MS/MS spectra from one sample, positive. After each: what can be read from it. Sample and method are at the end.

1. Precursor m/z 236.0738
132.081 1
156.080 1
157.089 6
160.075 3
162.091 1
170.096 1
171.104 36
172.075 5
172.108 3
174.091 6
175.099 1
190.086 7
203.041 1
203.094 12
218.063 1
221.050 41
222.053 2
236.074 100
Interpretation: [M+H]+ of C12H13NO2S; best candidate, uncertain: 5-(dimethylamino)naphthalene-1-sulfinic acid, CN(C)c1cccc2c(S(=O)O)cccc12. Class: Naphthalenes. Eluted at 474 s.
Chance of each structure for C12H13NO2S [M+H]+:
5-(dimethylamino)naphthalene-1-sulfinic acid, CN(C)c1cccc2c(S(=O)O)cccc12: 0.54
something else: 0.46
Fragment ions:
160.075 = C10H10NO+ loss of C2H4OS
172.075 = C11H10NO+ loss of CH4OS
190.086 = C11H12NO2+ loss of CH2S
236.074 = precursor

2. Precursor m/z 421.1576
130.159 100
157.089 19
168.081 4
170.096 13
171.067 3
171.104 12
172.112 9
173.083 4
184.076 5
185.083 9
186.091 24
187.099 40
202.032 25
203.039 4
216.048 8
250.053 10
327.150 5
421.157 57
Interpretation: C24H25N2O3S+; most likely C24H24N2O3S as [M+H]+. No structure assigned. Class: Naphthalenes. Eluted at 475 s.
Fragment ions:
172.112 = C12H14N+
184.076 = C12H10NO+
186.091 = C12H12NO+
202.032 = C11H8NOS+
216.048 = C12H10NOS+
327.150 = C22H19N2O+ loss of C2H6O2S
421.157 = precursor

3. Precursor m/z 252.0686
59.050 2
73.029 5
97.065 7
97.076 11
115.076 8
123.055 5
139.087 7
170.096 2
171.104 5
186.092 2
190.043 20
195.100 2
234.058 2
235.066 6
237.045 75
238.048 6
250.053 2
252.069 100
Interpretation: C12H14NO3S+; most likely C12H13NO3S as [M+H]+. No structure assigned. Class: Naphthalenes. A better scan would help confirm this. Eluted at 475 s.
Chance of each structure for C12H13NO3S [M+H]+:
Dansyl acid, CN(C)c1cccc2c(S(=O)(=O)O)cccc12: 0.41
5-(dimethylamino)-2-naphthalenesulfonic acid, CN(C)c1cccc2cc(S(=O)(=O)O)ccc12: 0.03
something else: 0.56
Fragment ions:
73.029 = C3H5O2+
97.065 = C6H9O+
115.076 = C6H11O2+
252.069 = precursor

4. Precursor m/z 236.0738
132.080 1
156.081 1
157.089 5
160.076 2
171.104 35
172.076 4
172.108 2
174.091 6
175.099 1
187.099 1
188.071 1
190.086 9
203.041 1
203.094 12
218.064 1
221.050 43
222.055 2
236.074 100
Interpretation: [M+H]+ of C12H13NO2S; best candidate, uncertain: 5-(dimethylamino)naphthalene-1-sulfinic acid, CN(C)c1cccc2c(S(=O)O)cccc12. Class: Naphthalenes. Eluted at 475 s.
Chance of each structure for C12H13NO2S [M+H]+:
5-(dimethylamino)naphthalene-1-sulfinic acid, CN(C)c1cccc2c(S(=O)O)cccc12: 0.54
something else: 0.46
Fragment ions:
160.076 = C10H10NO+ loss of C2H4OS
172.076 = C11H10NO+ loss of CH4OS
190.086 = C11H12NO2+ loss of CH2S
236.074 = precursor

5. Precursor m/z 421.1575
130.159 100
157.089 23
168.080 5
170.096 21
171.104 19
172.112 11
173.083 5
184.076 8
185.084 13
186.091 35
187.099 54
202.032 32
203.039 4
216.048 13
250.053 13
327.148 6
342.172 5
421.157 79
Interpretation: C24H25N2O3S+; most likely C24H24N2O3S as [M+H]+. No structure assigned. Class: Naphthalenes. Eluted at 475 s.
Fragment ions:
168.080 = C12H10N+
172.112 = C12H14N+
184.076 = C12H10NO+
186.091 = C12H12NO+
202.032 = C11H8NOS+
216.048 = C12H10NOS+
327.148 = C22H19N2O+ loss of C2H6O2S
421.157 = precursor

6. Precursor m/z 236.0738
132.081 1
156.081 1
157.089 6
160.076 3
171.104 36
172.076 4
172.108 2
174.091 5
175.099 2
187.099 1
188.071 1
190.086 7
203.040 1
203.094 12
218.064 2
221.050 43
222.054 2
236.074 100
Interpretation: [M+H]+ of C12H13NO2S; best candidate, uncertain: 5-(dimethylamino)naphthalene-1-sulfinic acid, CN(C)c1cccc2c(S(=O)O)cccc12. Class: Naphthalenes. Eluted at 476 s.
Chance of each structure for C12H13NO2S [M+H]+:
5-(dimethylamino)naphthalene-1-sulfinic acid, CN(C)c1cccc2c(S(=O)O)cccc12: 0.54
something else: 0.46
Fragment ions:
160.076 = C10H10NO+ loss of C2H4OS
172.076 = C11H10NO+ loss of CH4OS
190.086 = C11H12NO2+ loss of CH2S
236.074 = precursor

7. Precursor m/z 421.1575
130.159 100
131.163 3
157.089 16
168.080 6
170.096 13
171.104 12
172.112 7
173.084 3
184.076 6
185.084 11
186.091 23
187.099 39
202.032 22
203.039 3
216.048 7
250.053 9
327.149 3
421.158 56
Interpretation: C24H25N2O3S+; most likely C24H24N2O3S as [M+H]+. No structure assigned. Class: Naphthalenes. Eluted at 476 s.
Fragment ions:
168.080 = C12H10N+
172.112 = C12H14N+
184.076 = C12H10NO+
186.091 = C12H12NO+
202.032 = C11H8NOS+
216.048 = C12H10NOS+
421.158 = precursor

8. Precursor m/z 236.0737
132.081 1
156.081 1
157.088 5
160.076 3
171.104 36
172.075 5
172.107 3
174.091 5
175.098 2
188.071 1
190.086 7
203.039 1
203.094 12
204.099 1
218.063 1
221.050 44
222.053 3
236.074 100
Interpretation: [M+H]+ of C12H13NO2S; best candidate, uncertain: 5-(dimethylamino)naphthalene-1-sulfinic acid, CN(C)c1cccc2c(S(=O)O)cccc12. Class: Naphthalenes. Eluted at 476 s.
Chance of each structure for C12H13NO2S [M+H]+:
5-(dimethylamino)naphthalene-1-sulfinic acid, CN(C)c1cccc2c(S(=O)O)cccc12: 0.54
something else: 0.46
Fragment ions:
160.076 = C10H10NO+ loss of C2H4OS
172.075 = C11H10NO+ loss of CH4OS
190.086 = C11H12NO2+ loss of CH2S
236.074 = precursor

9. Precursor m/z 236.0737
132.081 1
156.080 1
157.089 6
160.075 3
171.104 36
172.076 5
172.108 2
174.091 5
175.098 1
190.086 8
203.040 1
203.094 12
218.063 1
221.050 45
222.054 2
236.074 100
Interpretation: [M+H]+ of C12H13NO2S; best candidate, uncertain: 5-(dimethylamino)naphthalene-1-sulfinic acid, CN(C)c1cccc2c(S(=O)O)cccc12. Class: Naphthalenes. Eluted at 477 s.
Chance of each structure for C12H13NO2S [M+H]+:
5-(dimethylamino)naphthalene-1-sulfinic acid, CN(C)c1cccc2c(S(=O)O)cccc12: 0.54
something else: 0.46
Fragment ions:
160.075 = C10H10NO+ loss of C2H4OS
172.076 = C11H10NO+ loss of CH4OS
190.086 = C11H12NO2+ loss of CH2S
236.074 = precursor

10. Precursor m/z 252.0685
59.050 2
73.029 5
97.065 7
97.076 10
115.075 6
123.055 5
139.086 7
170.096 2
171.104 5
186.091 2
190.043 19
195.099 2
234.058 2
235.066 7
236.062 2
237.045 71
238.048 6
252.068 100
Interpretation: C12H14NO3S+; most likely C12H13NO3S as [M+H]+. No structure assigned. Class: Naphthalenes. A better scan would help confirm this. Eluted at 477 s.
Chance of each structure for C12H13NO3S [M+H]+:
Dansyl acid, CN(C)c1cccc2c(S(=O)(=O)O)cccc12: 0.41
5-(dimethylamino)-2-naphthalenesulfonic acid, CN(C)c1cccc2cc(S(=O)(=O)O)ccc12: 0.03
something else: 0.56
Fragment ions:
73.029 = C3H5O2+
97.065 = C6H9O+
115.075 = C6H11O2+
252.068 = precursor

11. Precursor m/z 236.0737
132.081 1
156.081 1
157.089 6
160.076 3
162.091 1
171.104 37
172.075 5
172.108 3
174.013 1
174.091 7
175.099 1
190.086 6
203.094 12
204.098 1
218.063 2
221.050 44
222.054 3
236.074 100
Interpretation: [M+H]+ of C12H13NO2S; best candidate, uncertain: 5-(dimethylamino)naphthalene-1-sulfinic acid, CN(C)c1cccc2c(S(=O)O)cccc12. Class: Naphthalenes. Eluted at 478 s.
Chance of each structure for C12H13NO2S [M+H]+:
5-(dimethylamino)naphthalene-1-sulfinic acid, CN(C)c1cccc2c(S(=O)O)cccc12: 0.54
something else: 0.46
Fragment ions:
160.076 = C10H10NO+ loss of C2H4OS
172.075 = C11H10NO+ loss of CH4OS
190.086 = C11H12NO2+ loss of CH2S
218.063 = C12H12NOS+ loss of H2O
236.074 = precursor

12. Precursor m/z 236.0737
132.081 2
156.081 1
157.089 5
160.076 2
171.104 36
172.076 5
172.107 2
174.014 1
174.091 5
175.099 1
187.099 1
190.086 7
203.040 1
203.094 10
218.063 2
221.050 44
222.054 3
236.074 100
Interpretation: [M+H]+ of C12H13NO2S; best candidate, uncertain: 5-(dimethylamino)naphthalene-1-sulfinic acid, CN(C)c1cccc2c(S(=O)O)cccc12. Class: Naphthalenes. Eluted at 478 s.
Chance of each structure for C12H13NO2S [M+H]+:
5-(dimethylamino)naphthalene-1-sulfinic acid, CN(C)c1cccc2c(S(=O)O)cccc12: 0.54
something else: 0.46
Fragment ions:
160.076 = C10H10NO+ loss of C2H4OS
172.076 = C11H10NO+ loss of CH4OS
190.086 = C11H12NO2+ loss of CH2S
236.074 = precursor

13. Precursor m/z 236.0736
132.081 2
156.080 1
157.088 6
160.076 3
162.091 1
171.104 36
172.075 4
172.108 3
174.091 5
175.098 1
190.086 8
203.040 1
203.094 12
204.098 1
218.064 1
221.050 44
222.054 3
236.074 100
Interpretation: [M+H]+ of C12H13NO2S; best candidate, uncertain: 5-(dimethylamino)naphthalene-1-sulfinic acid, CN(C)c1cccc2c(S(=O)O)cccc12. Class: Naphthalenes. Eluted at 479 s.
Chance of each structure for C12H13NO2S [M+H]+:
5-(dimethylamino)naphthalene-1-sulfinic acid, CN(C)c1cccc2c(S(=O)O)cccc12: 0.54
something else: 0.46
Fragment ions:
160.076 = C10H10NO+ loss of C2H4OS
172.075 = C11H10NO+ loss of CH4OS
190.086 = C11H12NO2+ loss of CH2S
236.074 = precursor

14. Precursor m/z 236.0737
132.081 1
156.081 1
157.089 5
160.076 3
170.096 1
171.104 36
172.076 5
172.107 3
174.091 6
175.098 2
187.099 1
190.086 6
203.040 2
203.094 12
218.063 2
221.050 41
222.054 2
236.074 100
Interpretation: [M+H]+ of C12H13NO2S; best candidate, uncertain: 5-(dimethylamino)naphthalene-1-sulfinic acid, CN(C)c1cccc2c(S(=O)O)cccc12. Class: Naphthalenes. Eluted at 480 s.
Chance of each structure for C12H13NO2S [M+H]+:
5-(dimethylamino)naphthalene-1-sulfinic acid, CN(C)c1cccc2c(S(=O)O)cccc12: 0.54
something else: 0.46
Fragment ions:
160.076 = C10H10NO+ loss of C2H4OS
172.076 = C11H10NO+ loss of CH4OS
190.086 = C11H12NO2+ loss of CH2S
236.074 = precursor

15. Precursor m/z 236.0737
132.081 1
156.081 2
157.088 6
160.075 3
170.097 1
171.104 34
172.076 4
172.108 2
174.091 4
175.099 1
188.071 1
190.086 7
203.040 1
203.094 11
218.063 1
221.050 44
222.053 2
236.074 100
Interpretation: [M+H]+ of C12H13NO2S; best candidate, uncertain: 5-(dimethylamino)naphthalene-1-sulfinic acid, CN(C)c1cccc2c(S(=O)O)cccc12. Class: Naphthalenes. Eluted at 480 s.
Chance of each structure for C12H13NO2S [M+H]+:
5-(dimethylamino)naphthalene-1-sulfinic acid, CN(C)c1cccc2c(S(=O)O)cccc12: 0.54
something else: 0.46
Fragment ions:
160.075 = C10H10NO+ loss of C2H4OS
172.076 = C11H10NO+ loss of CH4OS
190.086 = C11H12NO2+ loss of CH2S
236.074 = precursor

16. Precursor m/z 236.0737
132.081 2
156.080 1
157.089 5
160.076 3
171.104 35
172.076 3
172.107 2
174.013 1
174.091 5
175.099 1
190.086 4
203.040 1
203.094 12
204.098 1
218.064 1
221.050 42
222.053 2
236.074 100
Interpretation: [M+H]+ of C12H13NO2S; best candidate, uncertain: 5-(dimethylamino)naphthalene-1-sulfinic acid, CN(C)c1cccc2c(S(=O)O)cccc12. Class: Naphthalenes. Eluted at 482 s.
Chance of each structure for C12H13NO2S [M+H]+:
5-(dimethylamino)naphthalene-1-sulfinic acid, CN(C)c1cccc2c(S(=O)O)cccc12: 0.54
something else: 0.46
Fragment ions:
132.081 = C9H10N+
160.076 = C10H10NO+ loss of C2H4OS
172.076 = C11H10NO+ loss of CH4OS
190.086 = C11H12NO2+ loss of CH2S
236.074 = precursor

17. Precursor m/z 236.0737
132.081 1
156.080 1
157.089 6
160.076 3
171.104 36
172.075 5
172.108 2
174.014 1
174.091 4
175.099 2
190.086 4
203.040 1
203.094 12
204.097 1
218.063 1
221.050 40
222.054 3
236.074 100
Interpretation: [M+H]+ of C12H13NO2S; best candidate, uncertain: 5-(dimethylamino)naphthalene-1-sulfinic acid, CN(C)c1cccc2c(S(=O)O)cccc12. Class: Naphthalenes. Eluted at 482 s.
Chance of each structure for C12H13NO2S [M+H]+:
5-(dimethylamino)naphthalene-1-sulfinic acid, CN(C)c1cccc2c(S(=O)O)cccc12: 0.54
something else: 0.46
Fragment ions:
160.076 = C10H10NO+ loss of C2H4OS
172.075 = C11H10NO+ loss of CH4OS
190.086 = C11H12NO2+ loss of CH2S
236.074 = precursor

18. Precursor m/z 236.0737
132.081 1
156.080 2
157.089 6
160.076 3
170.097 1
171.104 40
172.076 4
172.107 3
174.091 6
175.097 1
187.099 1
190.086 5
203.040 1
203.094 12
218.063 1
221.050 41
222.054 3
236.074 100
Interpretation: [M+H]+ of C12H13NO2S; best candidate, uncertain: 5-(dimethylamino)naphthalene-1-sulfinic acid, CN(C)c1cccc2c(S(=O)O)cccc12. Class: Naphthalenes. Eluted at 483 s.
Chance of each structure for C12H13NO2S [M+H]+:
5-(dimethylamino)naphthalene-1-sulfinic acid, CN(C)c1cccc2c(S(=O)O)cccc12: 0.54
something else: 0.46
Fragment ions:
160.076 = C10H10NO+ loss of C2H4OS
172.076 = C11H10NO+ loss of CH4OS
190.086 = C11H12NO2+ loss of CH2S
236.074 = precursor

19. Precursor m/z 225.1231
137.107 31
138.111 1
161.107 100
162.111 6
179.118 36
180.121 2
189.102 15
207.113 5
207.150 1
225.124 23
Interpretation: [M+H]+ of C11H16N2O3; best candidate, uncertain: CC(O)(Cc1n[nH]c2c1CCCC2)C(=O)O. Eluted at 483 s.
Chance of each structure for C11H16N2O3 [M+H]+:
CC(O)(Cc1n[nH]c2c1CCCC2)C(=O)O: 0.62
CC(O)(Cc1cn2c(n1)CCCC2)C(=O)O: 0.06
something else: 0.32
Fragment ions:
137.107 = C8H13N2+ loss of C3H4O3
161.107 = C10H13N2+ loss of CH2O2 + H2O
179.118 = C10H15N2O+ loss of CH2O2
189.102 = C11H13N2O+ loss of 2 H2O
207.113 = C11H15N2O2+ loss of H2O
225.124 = precursor

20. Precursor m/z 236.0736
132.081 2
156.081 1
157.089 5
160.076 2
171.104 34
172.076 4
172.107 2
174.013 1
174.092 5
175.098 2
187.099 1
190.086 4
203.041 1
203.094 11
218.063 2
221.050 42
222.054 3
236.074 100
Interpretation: [M+H]+ of C12H13NO2S; best candidate, uncertain: 5-(dimethylamino)naphthalene-1-sulfinic acid, CN(C)c1cccc2c(S(=O)O)cccc12. Class: Naphthalenes. Eluted at 484 s.
Chance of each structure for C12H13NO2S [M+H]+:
5-(dimethylamino)naphthalene-1-sulfinic acid, CN(C)c1cccc2c(S(=O)O)cccc12: 0.54
something else: 0.46
Fragment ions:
160.076 = C10H10NO+ loss of C2H4OS
172.076 = C11H10NO+ loss of CH4OS
190.086 = C11H12NO2+ loss of CH2S
236.074 = precursor

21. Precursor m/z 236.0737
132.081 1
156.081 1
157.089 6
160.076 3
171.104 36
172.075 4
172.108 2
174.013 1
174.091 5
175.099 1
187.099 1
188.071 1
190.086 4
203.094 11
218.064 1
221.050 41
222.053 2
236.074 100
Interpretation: [M+H]+ of C12H13NO2S; best candidate, uncertain: 5-(dimethylamino)naphthalene-1-sulfinic acid, CN(C)c1cccc2c(S(=O)O)cccc12. Class: Naphthalenes. Eluted at 484 s.
Chance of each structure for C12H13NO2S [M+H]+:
5-(dimethylamino)naphthalene-1-sulfinic acid, CN(C)c1cccc2c(S(=O)O)cccc12: 0.54
something else: 0.46
Fragment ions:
160.076 = C10H10NO+ loss of C2H4OS
172.075 = C11H10NO+ loss of CH4OS
190.086 = C11H12NO2+ loss of CH2S
236.074 = precursor

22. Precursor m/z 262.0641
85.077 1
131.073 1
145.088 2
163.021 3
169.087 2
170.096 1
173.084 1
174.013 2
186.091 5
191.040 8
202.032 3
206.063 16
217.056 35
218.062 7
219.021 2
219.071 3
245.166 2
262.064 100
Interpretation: Tentative composition C12H12N3O2S+. Another ion of the same compound would help confirm this. Eluted at 485 s.

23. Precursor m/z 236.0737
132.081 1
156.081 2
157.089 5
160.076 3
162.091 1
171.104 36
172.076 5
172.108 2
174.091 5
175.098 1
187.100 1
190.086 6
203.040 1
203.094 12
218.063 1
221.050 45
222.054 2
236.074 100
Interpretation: [M+H]+ of C12H13NO2S; best candidate, uncertain: 5-(dimethylamino)naphthalene-1-sulfinic acid, CN(C)c1cccc2c(S(=O)O)cccc12. Class: Naphthalenes. Eluted at 485 s.
Chance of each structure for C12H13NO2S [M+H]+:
5-(dimethylamino)naphthalene-1-sulfinic acid, CN(C)c1cccc2c(S(=O)O)cccc12: 0.54
something else: 0.46
Fragment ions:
160.076 = C10H10NO+ loss of C2H4OS
172.076 = C11H10NO+ loss of CH4OS
190.086 = C11H12NO2+ loss of CH2S
236.074 = precursor

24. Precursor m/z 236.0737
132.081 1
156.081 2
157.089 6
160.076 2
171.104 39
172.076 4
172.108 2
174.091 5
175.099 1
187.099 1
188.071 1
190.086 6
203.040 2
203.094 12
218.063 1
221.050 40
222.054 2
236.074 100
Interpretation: [M+H]+ of C12H13NO2S; best candidate, uncertain: 5-(dimethylamino)naphthalene-1-sulfinic acid, CN(C)c1cccc2c(S(=O)O)cccc12. Class: Naphthalenes. Eluted at 486 s.
Chance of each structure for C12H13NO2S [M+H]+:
5-(dimethylamino)naphthalene-1-sulfinic acid, CN(C)c1cccc2c(S(=O)O)cccc12: 0.54
something else: 0.46
Fragment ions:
160.076 = C10H10NO+ loss of C2H4OS
172.076 = C11H10NO+ loss of CH4OS
190.086 = C11H12NO2+ loss of CH2S
236.074 = precursor

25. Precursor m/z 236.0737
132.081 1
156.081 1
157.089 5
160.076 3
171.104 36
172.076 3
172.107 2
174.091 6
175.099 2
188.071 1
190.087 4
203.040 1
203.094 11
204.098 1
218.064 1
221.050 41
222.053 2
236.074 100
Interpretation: [M+H]+ of C12H13NO2S; best candidate, uncertain: 5-(dimethylamino)naphthalene-1-sulfinic acid, CN(C)c1cccc2c(S(=O)O)cccc12. Class: Naphthalenes. Eluted at 486 s.
Chance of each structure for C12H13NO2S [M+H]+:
5-(dimethylamino)naphthalene-1-sulfinic acid, CN(C)c1cccc2c(S(=O)O)cccc12: 0.54
something else: 0.46
Fragment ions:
160.076 = C10H10NO+ loss of C2H4OS
172.076 = C11H10NO+ loss of CH4OS
190.087 = C11H12NO2+ loss of CH2S
236.074 = precursor

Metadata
Source given for the study: environmental samples
Method: carbonyl derivatization
Title: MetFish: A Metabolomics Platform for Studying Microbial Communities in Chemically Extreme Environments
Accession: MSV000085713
